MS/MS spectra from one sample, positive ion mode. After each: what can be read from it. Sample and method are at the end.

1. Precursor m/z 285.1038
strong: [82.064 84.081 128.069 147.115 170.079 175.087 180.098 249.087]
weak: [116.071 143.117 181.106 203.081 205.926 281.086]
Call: By mass alone: 116.071 C5H10NO2+, 84.081 C5H10N+. No confident formula. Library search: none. RT 1.8 min.

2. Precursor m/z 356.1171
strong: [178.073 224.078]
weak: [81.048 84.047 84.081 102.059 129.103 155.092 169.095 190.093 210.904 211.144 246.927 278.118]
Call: By mass alone: 129.103 C6H13N2O+, 84.081 C5H10N+. No confident formula. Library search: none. RT 2.2 min.

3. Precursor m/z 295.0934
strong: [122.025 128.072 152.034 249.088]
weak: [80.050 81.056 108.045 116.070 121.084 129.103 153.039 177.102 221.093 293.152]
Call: Likely formula C13H14N2O6 ([M+H]+, ion C13H15N2O6+). Likely class: Carboxylic acids and derivatives. RT 2.6 min.
Assigned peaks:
  249.088 = C12H13N2O4+ (loss of CH2O2)
  221.093 = C11H13N2O3+ (loss of C2H2O3)
  177.102 = C10H13N2O+
  152.034 = C7H6NO3+
  122.025 = C6H4NO2+
  116.070 = C5H10NO2+
  108.045 = C6H6NO+
  80.050 = C5H6N+

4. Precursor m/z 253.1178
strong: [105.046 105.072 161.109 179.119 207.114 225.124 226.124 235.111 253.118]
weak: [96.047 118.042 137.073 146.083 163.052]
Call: Best ion formula, uncertain: C12H17N2O4+. RT 2.6 min.
Assigned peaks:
  253.118 = C12H17N2O4+ precursor
  225.124 = C11H17N2O3+ (loss of CO)
  207.114 = C11H15N2O2+ (loss of CH2O2)
  179.119 = C10H15N2O+ (loss of C2H2O3)
  161.109 = C10H13N2+ (loss of C2H4O4)
  146.083 = C6H12NO3+
  118.042 = C8H6O+•
  105.046 = C6H5N2+

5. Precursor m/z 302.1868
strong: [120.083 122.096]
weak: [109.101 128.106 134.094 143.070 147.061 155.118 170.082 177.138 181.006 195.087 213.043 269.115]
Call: Best ion formula, uncertain: C17H24N3O2+. Some main peaks are unassigned, so the spectrum may be mixed. RT 2.7 min.

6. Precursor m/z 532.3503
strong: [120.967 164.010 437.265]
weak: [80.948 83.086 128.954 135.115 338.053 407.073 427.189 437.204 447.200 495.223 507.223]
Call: Best ion formula, uncertain: C29H52NNaO4P+. This ion alone may not settle the call. RT 6.0 min.

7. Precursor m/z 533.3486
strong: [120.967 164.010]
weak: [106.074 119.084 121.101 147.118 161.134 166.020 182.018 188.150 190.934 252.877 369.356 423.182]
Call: By mass alone: 161.134 C12H17+, 147.118 C11H15+, 121.101 C9H13+. No confident formula. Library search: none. RT 6.2 min.

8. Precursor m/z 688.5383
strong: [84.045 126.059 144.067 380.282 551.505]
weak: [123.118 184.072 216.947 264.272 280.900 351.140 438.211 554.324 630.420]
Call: By mass alone: 144.067 C6H10NO3+, 123.118 C9H15+, 84.045 C4H6NO+. No confident formula. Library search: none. RT 6.5 min.

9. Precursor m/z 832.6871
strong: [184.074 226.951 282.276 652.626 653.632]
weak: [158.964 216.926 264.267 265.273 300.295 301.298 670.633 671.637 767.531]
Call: Losses from the precursor: C6H10O5 to 670.633, C6H12O6 to 652.626. No confident formula. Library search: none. RT 7.0 min.

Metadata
Organism: Prevotella oris
Acquired on: maXis
Medium: fecal culture medium with bile salts
Extract: methanol
Time: 72 h anaerobic incubation
Strain: Prevotella oris F0302
Method: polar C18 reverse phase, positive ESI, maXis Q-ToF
Material: bacterial culture
Study: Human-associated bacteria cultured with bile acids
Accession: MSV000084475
